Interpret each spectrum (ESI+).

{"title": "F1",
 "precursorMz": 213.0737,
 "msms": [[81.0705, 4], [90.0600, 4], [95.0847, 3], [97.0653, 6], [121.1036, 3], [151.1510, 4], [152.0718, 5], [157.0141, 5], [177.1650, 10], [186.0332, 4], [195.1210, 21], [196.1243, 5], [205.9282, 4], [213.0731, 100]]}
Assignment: Low-mass fragments fit 97.0653 C6H9O+, 95.0847 C7H11+, 81.0705 C6H9+. Observed at 3.6 min.

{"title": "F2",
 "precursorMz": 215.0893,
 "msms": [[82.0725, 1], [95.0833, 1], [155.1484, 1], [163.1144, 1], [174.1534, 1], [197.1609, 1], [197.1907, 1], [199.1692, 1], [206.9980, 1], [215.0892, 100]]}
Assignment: Ion formula probably C8H16NaO5+. This ion alone may not settle the call. Observed at 3.6 min.

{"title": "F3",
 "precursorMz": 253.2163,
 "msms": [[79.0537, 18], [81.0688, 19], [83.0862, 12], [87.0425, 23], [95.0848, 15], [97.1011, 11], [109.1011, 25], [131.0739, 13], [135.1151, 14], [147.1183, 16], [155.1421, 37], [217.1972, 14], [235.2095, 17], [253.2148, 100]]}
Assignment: Composition C16H29O2+; not identified further. Observed at 3.7 min.

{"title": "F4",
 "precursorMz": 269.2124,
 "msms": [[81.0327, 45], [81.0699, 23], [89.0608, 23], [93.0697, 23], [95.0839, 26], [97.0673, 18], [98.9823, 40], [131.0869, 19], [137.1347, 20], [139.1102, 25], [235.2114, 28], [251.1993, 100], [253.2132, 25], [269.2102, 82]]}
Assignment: Ion formula probably C16H29O3+. Much of the strong signal is not assigned to this ion. Observed at 3.7 min.

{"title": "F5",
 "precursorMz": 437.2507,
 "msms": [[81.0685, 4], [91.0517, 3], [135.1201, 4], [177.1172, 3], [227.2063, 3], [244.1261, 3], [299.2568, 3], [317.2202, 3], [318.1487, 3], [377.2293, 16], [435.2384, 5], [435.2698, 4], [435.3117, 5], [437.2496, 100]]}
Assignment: Ion formula probably C22H38NaO7+. Observed at 4.1 min.

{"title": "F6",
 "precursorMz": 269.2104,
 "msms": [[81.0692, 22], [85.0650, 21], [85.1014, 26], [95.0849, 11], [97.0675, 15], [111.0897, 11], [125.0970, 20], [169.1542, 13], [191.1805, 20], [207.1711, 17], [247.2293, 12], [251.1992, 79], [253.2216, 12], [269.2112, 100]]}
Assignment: Composition C16H29O3+; not identified further. Observed at 4.1 min.

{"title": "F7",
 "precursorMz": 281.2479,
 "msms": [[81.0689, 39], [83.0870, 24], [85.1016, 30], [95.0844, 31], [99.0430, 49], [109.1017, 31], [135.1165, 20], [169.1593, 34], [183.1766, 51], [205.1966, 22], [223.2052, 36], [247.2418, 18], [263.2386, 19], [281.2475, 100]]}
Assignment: Composition C18H33O2+; not identified further. Observed at 4.2 min.
Peak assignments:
m/z 81.0689 C6H9+
m/z 85.1016 C6H13+
m/z 95.0844 C7H11+
m/z 99.0430 C5H7O2+
m/z 109.1017 C8H13+
m/z 135.1165 C10H15+
m/z 169.1593 C11H21O+
m/z 223.2052 C15H27O+ (C3H6O lost)
m/z 281.2475 precursor

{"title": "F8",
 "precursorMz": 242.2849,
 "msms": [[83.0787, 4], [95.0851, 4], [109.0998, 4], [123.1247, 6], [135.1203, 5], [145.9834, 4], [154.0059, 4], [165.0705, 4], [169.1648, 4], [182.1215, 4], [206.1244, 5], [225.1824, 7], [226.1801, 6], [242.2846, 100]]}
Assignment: Ion formula probably C16H36N+. Observed at 4.3 min.

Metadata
Mass spectrometer: maXis
Method: RP C18 LC-MS/MS positive, maXis qTOF
Run type: blank
Study: AMG 500 antibiotics 09222016
Keywords: Fecal, American Gut, antibiotic
